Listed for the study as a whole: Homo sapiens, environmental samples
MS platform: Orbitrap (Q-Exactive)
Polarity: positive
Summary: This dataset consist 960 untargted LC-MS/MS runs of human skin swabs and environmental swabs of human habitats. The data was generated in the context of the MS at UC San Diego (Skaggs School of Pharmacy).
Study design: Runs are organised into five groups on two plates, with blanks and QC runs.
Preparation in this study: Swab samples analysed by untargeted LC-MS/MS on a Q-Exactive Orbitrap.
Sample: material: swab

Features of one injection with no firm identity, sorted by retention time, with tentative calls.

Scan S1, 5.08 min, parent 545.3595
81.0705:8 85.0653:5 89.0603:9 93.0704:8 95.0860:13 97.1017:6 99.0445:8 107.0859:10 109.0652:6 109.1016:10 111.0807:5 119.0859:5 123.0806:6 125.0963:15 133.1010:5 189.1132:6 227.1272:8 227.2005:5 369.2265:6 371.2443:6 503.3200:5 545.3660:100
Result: Low-mass fragments fit 133.1010 C10H13+, 119.0859 C9H11+, 111.0807 C7H11O+, 109.1016 C8H13+, 109.0652 C7H9O+, 107.0859 C8H11+, 99.0445 C5H7O2+, 97.1017 C7H13+, 95.0860 C7H11+, 93.0704 C7H9+, 89.0603 C4H9O2+, 85.0653 C5H9O+, 81.0705 C6H9+. Candidate ion formulas, none certain: C29H54O7P+ (score 0.47, explains 96%).

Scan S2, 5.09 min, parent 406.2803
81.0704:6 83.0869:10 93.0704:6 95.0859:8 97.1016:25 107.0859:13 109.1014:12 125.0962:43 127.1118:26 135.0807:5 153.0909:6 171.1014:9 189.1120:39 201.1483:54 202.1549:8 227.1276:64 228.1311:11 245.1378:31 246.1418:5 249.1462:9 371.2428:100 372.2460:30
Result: Best ion formula, uncertain: C20H40NO7+.
Annotated peaks: 81.0704 = C6H9+; 93.0704 = C7H9+; 95.0859 = C7H11+; 97.1016 = C7H13+; 107.0859 = C8H11+; 109.1014 = C8H13+; 127.1118 = C8H15O+; 135.0807 = C9H11O+; 153.0909 = C9H13O2+; 171.1014 = C9H15O3+; 189.1120 = C9H17O4+; 201.1483 = C11H21O3+; 245.1378 = C12H21O5+; 371.2428 = C20H35O6+ (H2O + NH3 lost)

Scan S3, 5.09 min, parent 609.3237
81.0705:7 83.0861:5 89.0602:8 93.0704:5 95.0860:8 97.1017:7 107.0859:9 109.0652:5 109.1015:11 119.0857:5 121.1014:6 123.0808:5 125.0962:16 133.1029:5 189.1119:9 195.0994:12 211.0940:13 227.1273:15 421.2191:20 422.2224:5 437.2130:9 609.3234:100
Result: Best ion formula, uncertain: C30H50NaO11+.
Annotated peaks: 81.0705 = C6H9+; 83.0861 = C6H11+; 89.0602 = C4H9O2+; 93.0704 = C7H9+; 95.0860 = C7H11+; 97.1017 = C7H13+; 107.0859 = C8H11+; 109.0652 = C7H9O+; 109.1015 = C8H13+; 119.0857 = C9H11+; 121.1014 = C9H13+; 189.1119 = C9H17O4+; 195.0994 = C9H16NaO3+; 211.0940 = C9H16NaO4+; 227.1273 = C12H19O4+; 421.2191 = C21H34NaO7+; 609.3234 = precursor

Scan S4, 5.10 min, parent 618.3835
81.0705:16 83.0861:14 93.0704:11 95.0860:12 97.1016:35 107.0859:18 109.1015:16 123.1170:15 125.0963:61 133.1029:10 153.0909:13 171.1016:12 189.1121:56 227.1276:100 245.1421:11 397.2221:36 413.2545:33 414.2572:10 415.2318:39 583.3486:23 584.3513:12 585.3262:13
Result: Best ion formula, uncertain: C31H56NO11+.
Annotated peaks: 81.0705 = C6H9+; 83.0861 = C6H11+; 93.0704 = C7H9+; 95.0860 = C7H11+; 97.1016 = C7H13+; 107.0859 = C8H11+; 109.1015 = C8H13+; 123.1170 = C9H15+; 153.0909 = C9H13O2+; 171.1016 = C9H15O3+; 189.1121 = C9H17O4+; 227.1276 = C12H19O4+; 245.1421 = C15H19NO2+•; 397.2221 = C21H33O7+; 413.2545 = C22H37O7+; 415.2318 = C21H35O8+; 583.3486 = C31H51O10+ (H2O + NH3 lost)

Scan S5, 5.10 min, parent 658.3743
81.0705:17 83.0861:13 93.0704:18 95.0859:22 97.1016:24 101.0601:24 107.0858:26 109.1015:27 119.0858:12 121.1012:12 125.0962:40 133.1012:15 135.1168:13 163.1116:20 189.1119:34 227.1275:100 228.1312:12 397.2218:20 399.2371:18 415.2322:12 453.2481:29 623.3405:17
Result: Low-mass fragments fit 135.1168 C10H15+, 133.1012 C10H13+, 121.1012 C9H13+, 119.0858 C9H11+, 109.1015 C8H13+, 107.0858 C8H11+, 101.0601 C5H9O2+, 97.1016 C7H13+, 95.0859 C7H11+, 93.0704 C7H9+, 83.0861 C6H11+, 81.0705 C6H9+.

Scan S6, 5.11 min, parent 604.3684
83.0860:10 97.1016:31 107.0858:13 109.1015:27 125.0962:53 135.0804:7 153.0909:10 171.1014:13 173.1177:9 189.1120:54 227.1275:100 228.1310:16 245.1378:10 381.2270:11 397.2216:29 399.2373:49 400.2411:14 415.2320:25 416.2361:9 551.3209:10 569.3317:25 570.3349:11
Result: Best ion formula, uncertain: C30H54NO11+.
Annotated peaks: 83.0860 = C6H11+; 97.1016 = C7H13+; 107.0858 = C8H11+; 109.1015 = C8H13+; 135.0804 = C9H11O+; 153.0909 = C9H13O2+; 171.1014 = C9H15O3+; 173.1177 = C9H17O3+; 189.1120 = C9H17O4+; 227.1275 = C12H19O4+; 245.1378 = C12H21O5+; 381.2270 = C21H33O6+; 397.2216 = C21H33O7+; 399.2373 = C21H35O7+; 415.2320 = C21H35O8+; 551.3209 = C30H47O9+ (2 H2O + NH3 lost); 569.3317 = C30H49O10+ (H2O + NH3 lost)

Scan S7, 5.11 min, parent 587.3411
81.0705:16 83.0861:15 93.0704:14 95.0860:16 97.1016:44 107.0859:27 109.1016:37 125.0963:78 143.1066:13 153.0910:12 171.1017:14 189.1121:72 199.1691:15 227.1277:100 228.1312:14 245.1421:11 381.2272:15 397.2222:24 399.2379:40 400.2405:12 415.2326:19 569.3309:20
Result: Best ion formula, uncertain: C30H51O11+.
Annotated peaks: 81.0705 = C6H9+; 83.0861 = C6H11+; 93.0704 = C7H9+; 95.0860 = C7H11+; 97.1016 = C7H13+; 107.0859 = C8H11+; 109.1016 = C8H13+; 143.1066 = C8H15O2+; 153.0910 = C9H13O2+; 171.1017 = C9H15O3+; 189.1121 = C9H17O4+; 199.1691 = C12H23O2+; 227.1277 = C12H19O4+; 381.2272 = C21H33O6+; 397.2222 = C21H33O7+; 399.2379 = C21H35O7+; 415.2326 = C21H35O8+; 569.3309 = C30H49O10+ (H2O lost)

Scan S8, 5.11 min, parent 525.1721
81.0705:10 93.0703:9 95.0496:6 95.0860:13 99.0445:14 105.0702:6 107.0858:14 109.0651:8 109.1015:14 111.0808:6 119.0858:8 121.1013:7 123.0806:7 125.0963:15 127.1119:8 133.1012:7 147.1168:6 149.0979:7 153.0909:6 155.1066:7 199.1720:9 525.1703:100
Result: Low-mass fragments fit 147.1168 C11H15+, 133.1012 C10H13+, 127.1119 C8H15O+, 121.1013 C9H13+, 119.0858 C9H11+, 111.0808 C7H11O+, 109.1015 C8H13+, 109.0651 C7H9O+, 107.0858 C8H11+, 105.0702 C8H9+, 99.0445 C5H7O2+, 95.0860 C7H11+, 95.0496 C6H7O+, 93.0703 C7H9+, 81.0705 C6H9+. Candidate ion formulas, none certain: C23H29N2O12+ (score 0.27, explains 91%). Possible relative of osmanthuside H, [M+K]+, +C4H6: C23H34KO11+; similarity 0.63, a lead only.

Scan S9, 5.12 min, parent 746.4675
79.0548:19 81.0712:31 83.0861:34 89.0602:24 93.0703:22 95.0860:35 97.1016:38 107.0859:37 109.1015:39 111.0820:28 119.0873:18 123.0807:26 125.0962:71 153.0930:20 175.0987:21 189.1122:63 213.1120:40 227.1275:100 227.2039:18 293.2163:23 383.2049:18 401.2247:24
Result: Low-mass fragments fit 109.1015 C8H13+, 107.0859 C8H11+, 97.1016 C7H13+, 95.0860 C7H11+, 93.0703 C7H9+, 89.0602 C4H9O2+, 83.0861 C6H11+, 79.0548 C6H7+.

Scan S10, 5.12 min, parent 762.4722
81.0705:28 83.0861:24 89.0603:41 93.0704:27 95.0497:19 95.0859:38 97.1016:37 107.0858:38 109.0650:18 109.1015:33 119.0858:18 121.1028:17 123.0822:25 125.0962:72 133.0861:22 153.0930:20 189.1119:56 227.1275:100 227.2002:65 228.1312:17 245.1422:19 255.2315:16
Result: Low-mass fragments fit 133.0861 C6H13O3+, 119.0858 C9H11+, 109.1015 C8H13+, 109.0650 C7H9O+, 107.0858 C8H11+, 97.1016 C7H13+, 95.0859 C7H11+, 95.0497 C6H7O+, 93.0704 C7H9+, 89.0603 C4H9O2+, 83.0861 C6H11+, 81.0705 C6H9+.

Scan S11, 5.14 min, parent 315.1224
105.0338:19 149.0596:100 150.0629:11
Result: [M+H]+ of C18H18O5; probably Diethylene glycol dibenzoate, O=C(OCCOCCOC(=O)c1ccccc1)c1ccccc1 or a near isomer.
Annotated peaks: 105.0338 = C7H5O+; 149.0596 = C9H9O2+
Ranked candidates for C18H18O5 [M+H]+: Diethylene glycol dibenzoate, O=C(OCCOCCOC(=O)c1ccccc1)c1ccccc1, p=42%; other, p=58%

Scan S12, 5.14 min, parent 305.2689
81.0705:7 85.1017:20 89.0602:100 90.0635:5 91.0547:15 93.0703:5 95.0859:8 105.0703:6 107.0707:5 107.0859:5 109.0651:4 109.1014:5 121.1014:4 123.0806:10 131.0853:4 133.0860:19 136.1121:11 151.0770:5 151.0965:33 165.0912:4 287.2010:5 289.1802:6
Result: Tentatively 2-[2-(2-undecoxyethoxy)ethoxy]ethanol, CCCCCCCCCCCOCCOCCOCCO or a related isomer (C17H36O4, [M+H]+). Likely class: Organooxygen compounds.
Annotated peaks: 81.0705 = C6H9+; 85.1017 = C6H13+; 91.0547 = C7H7+; 93.0703 = C7H9+; 95.0859 = C7H11+; 105.0703 = C8H9+; 107.0707 = C4H11O3+; 107.0859 = C8H11+; 109.0651 = C7H9O+; 109.1014 = C8H13+; 121.1014 = C9H13+; 151.0965 = C6H15O4+
Ranked candidates for C17H36O4 [M+H]+: 2-[2-(2-undecoxyethoxy)ethoxy]ethanol, CCCCCCCCCCCOCCOCCOCCO, p=66%; 2-[2-[2-(8-methyldecoxy)ethoxy]ethoxy]ethanol, CCC(C)CCCCCCCOCCOCCOCCO, p=3%; other, p=31%

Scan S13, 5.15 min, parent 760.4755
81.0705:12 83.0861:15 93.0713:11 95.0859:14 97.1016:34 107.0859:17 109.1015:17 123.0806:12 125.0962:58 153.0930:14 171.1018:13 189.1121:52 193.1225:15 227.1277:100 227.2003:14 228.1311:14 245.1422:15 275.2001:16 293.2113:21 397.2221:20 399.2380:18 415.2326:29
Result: Low-mass fragments fit 171.1018 C9H15O3+, 109.1015 C8H13+, 107.0859 C8H11+, 97.1016 C7H13+, 95.0859 C7H11+, 83.0861 C6H11+, 81.0705 C6H9+.

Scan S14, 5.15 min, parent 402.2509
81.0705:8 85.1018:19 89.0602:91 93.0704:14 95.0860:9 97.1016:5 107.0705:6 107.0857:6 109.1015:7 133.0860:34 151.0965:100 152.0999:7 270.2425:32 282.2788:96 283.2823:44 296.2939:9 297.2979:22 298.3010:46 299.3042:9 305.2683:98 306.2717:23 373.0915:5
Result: Best ion formula, uncertain: C17H40NO7S+. This scan alone may not settle the call.
Annotated peaks: 81.0705 = C6H9+; 85.1018 = C6H13+; 89.0602 = C4H9O2+; 93.0704 = C7H9+; 95.0860 = C7H11+; 97.1016 = C7H13+; 107.0705 = C4H11O3+; 107.0857 = C8H11+; 109.1015 = C8H13+; 133.0860 = C6H13O3+; 151.0965 = C6H15O4+; 270.2425 = C16H32NO2+; 305.2683 = C17H37O4+ (H3NO3S lost)

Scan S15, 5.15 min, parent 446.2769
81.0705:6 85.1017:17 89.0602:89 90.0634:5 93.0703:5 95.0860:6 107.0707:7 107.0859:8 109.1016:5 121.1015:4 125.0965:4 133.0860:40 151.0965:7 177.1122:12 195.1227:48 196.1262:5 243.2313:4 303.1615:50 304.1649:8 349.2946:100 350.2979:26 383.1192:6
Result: Ion C19H44NO8S+, likely [M+NH4]+ of C19H40O8S; structure open. This scan alone may not settle the call.
Annotated peaks: 81.0705 = C6H9+; 85.1017 = C6H13+; 89.0602 = C4H9O2+; 93.0703 = C7H9+; 95.0860 = C7H11+; 107.0707 = C4H11O3+; 107.0859 = C8H11+; 109.1016 = C8H13+; 121.1015 = C9H13+; 133.0860 = C6H13O3+; 151.0965 = C6H15O4+; 177.1122 = C8H17O4+; 195.1227 = C8H19O5+; 243.2313 = C15H31O2+; 349.2946 = C19H41O5+ (H3NO3S lost)
Ranked candidates for C19H40O8S [M+NH4]+: CCCCCCCCCCCOCCOCCOCCOCCOS(=O)(=O)O, p=37%; other, p=63%

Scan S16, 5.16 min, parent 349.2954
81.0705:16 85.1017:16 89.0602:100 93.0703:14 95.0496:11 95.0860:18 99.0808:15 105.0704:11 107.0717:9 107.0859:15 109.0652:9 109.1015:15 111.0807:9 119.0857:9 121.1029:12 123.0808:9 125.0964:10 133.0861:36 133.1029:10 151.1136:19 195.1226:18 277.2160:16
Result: Tentatively 2-[2-[2-(2-undecoxyethoxy)ethoxy]ethoxy]ethanol, CCCCCCCCCCCOCCOCCOCCOCCO or a related isomer (C19H40O5, [M+H]+). Likely class: Organooxygen compounds.
Annotated peaks: 81.0705 = C6H9+; 85.1017 = C6H13+; 93.0703 = C7H9+; 95.0496 = C6H7O+; 95.0860 = C7H11+; 99.0808 = C6H11O+; 105.0704 = C8H9+; 107.0859 = C8H11+; 109.0652 = C7H9O+; 109.1015 = C8H13+; 111.0807 = C7H11O+; 119.0857 = C9H11+; 195.1226 = C8H19O5+
Ranked candidates for C19H40O5 [M+H]+: 2-[2-[2-(2-undecoxyethoxy)ethoxy]ethoxy]ethanol, CCCCCCCCCCCOCCOCCOCCOCCO, p=50%; 2-[2-[2-[2-(3-methyldecoxy)ethoxy]ethoxy]ethoxy]ethanol, CCCCCCCC(C)CCOCCOCCOCCOCCO, p=5%; other, p=45%

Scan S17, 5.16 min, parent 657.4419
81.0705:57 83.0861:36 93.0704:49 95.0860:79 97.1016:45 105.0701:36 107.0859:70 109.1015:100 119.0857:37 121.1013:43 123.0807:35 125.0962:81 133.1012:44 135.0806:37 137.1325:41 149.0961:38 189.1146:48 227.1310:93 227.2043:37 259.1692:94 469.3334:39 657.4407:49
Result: Tentatively CCCCCCCCCC(=O)OCCOCCOCCOCCOCCOCCOCCOCCOCCOCCOCCO (C32H64O13, [M+H]+). This scan alone may not settle the call.
Annotated peaks: 81.0705 = C6H9+; 83.0861 = C6H11+; 93.0704 = C7H9+; 95.0860 = C7H11+; 97.1016 = C7H13+; 105.0701 = C8H9+; 107.0859 = C8H11+; 109.1015 = C8H13+; 119.0857 = C9H11+; 121.1013 = C9H13+; 133.1012 = C10H13+; 135.0806 = C9H11O+; 137.1325 = C10H17+; 149.0961 = C10H13O+; 259.1692 = C17H23O2+; 657.4407 = precursor
Ranked candidates for C32H64O13 [M+H]+: CCCCCCCCCC(=O)OCCOCCOCCOCCOCCOCCOCCOCCOCCOCCOCCO, p=66%; other, p=34%

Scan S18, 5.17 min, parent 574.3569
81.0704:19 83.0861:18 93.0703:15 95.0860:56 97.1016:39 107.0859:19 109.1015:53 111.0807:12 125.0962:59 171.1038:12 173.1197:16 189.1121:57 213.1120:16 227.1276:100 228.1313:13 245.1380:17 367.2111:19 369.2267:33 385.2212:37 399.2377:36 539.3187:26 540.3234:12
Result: Low-mass fragments fit 111.0807 C7H11O+, 109.1015 C8H13+, 107.0859 C8H11+, 97.1016 C7H13+, 95.0860 C7H11+, 93.0703 C7H9+, 83.0861 C6H11+, 81.0704 C6H9+.

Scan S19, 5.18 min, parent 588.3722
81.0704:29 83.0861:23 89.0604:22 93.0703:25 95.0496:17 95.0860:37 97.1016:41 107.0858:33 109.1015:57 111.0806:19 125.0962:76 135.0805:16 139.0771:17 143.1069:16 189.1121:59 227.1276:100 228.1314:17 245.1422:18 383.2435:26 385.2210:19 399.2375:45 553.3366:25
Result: Best ion formula, uncertain: C30H54NO10+. This spectrum alone may not be enough to confirm it.
Annotated peaks: 81.0704 = C6H9+; 83.0861 = C6H11+; 89.0604 = C4H9O2+; 93.0703 = C7H9+; 95.0496 = C6H7O+; 95.0860 = C7H11+; 97.1016 = C7H13+; 107.0858 = C8H11+; 109.1015 = C8H13+; 111.0806 = C7H11O+; 135.0805 = C9H11O+; 143.1069 = C8H15O2+; 189.1121 = C9H17O4+; 227.1276 = C12H19O4+; 245.1422 = C15H19NO2+•; 383.2435 = C21H35O6+; 385.2210 = C20H33O7+; 399.2375 = C21H35O7+; 553.3366 = C30H49O9+ (H2O + NH3 lost)
Ranked candidates for C30H50O10 [M+NH4]+: CC(O)CC1CCC(C(C)C(=O)OC(C)CC2CCC(C(C)C(=O)OC(C)CC3CCC(C(C)C(=O)O)O3)O2)O1 (in silico), p=14%; other, p=86%

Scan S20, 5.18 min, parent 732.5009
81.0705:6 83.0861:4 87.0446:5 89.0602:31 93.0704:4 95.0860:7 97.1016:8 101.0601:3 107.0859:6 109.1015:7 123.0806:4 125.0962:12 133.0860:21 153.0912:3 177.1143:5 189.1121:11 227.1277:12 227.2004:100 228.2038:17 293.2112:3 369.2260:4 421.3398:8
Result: Low-mass fragments fit 133.0860 C6H13O3+, 109.1015 C8H13+, 107.0859 C8H11+, 97.1016 C7H13+, 95.0860 C7H11+, 89.0602 C4H9O2+, 81.0705 C6H9+. Candidate ion formulas, none certain: C35H75NO12P+ (score 0.12, explains 94%).

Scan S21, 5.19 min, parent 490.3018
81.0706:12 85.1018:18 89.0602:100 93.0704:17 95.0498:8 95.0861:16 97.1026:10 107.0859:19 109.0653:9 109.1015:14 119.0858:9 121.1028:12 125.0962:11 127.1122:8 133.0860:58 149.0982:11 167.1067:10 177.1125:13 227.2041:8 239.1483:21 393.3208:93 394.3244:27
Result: Ion C21H48NO9S+, likely [M+NH4]+ of C21H44O9S; structure open. This scan alone may not settle the call.
Annotated peaks: 81.0706 = C6H9+; 85.1018 = C6H13+; 89.0602 = C4H9O2+; 93.0704 = C7H9+; 95.0498 = C6H7O+; 95.0861 = C7H11+; 107.0859 = C8H11+; 109.0653 = C7H9O+; 109.1015 = C8H13+; 119.0858 = C9H11+; 127.1122 = C8H15O+; 133.0860 = C6H13O3+; 167.1067 = C10H15O2+; 177.1125 = C8H17O4+; 239.1483 = C10H23O6+; 393.3208 = C21H45O6+ (H3NO3S lost)
Ranked candidates for C21H44O9S [M+NH4]+: CCCCCCCCCCCOCCOCCOCCOCCOCCOS(=O)(=O)O (in silico), p=13%; other, p=87%

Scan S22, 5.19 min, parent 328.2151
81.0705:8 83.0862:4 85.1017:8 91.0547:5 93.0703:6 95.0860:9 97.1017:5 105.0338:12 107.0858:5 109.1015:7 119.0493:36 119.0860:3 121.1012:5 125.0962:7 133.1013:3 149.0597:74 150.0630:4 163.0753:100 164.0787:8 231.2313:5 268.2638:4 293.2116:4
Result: Low-mass fragments fit 121.1012 C9H13+, 109.1015 C8H13+, 95.0860 C7H11+, 93.0703 C7H9+, 85.1017 C6H13+, 81.0705 C6H9+.
